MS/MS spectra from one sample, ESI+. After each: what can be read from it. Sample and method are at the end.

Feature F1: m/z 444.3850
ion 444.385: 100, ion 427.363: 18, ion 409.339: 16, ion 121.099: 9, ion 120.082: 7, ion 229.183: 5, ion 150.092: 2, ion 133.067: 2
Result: Best ion formula, uncertain: C29H50NO2+. Another ion of the same compound would help confirm this. Observed at 3.9 min.

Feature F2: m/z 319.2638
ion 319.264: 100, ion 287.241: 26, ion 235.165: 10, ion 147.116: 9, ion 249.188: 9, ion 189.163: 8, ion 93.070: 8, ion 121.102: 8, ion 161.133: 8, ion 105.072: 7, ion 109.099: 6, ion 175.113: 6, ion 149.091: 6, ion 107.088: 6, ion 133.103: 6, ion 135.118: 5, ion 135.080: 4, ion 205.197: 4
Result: The ion is C21H35O2+. Observed at 3.9 min.

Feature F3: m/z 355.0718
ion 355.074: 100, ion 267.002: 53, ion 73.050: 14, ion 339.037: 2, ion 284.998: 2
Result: Likely siloxane background ion. This scan alone may not settle the call. Confidence 0.93. Observed at 4.0 min.

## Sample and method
Organism or sample type: Rattus norvegicus
Study design: Plasma from obese breast cancer survivors in a clinical weight loss study (low carbohydrate or low fat diet) was profiled by LC-MS, alongside rat plasma and mammary fat pad tissue from a parallel weight loss model.
Material: mammary gland fat pad
Method: QTOF positive mode
Data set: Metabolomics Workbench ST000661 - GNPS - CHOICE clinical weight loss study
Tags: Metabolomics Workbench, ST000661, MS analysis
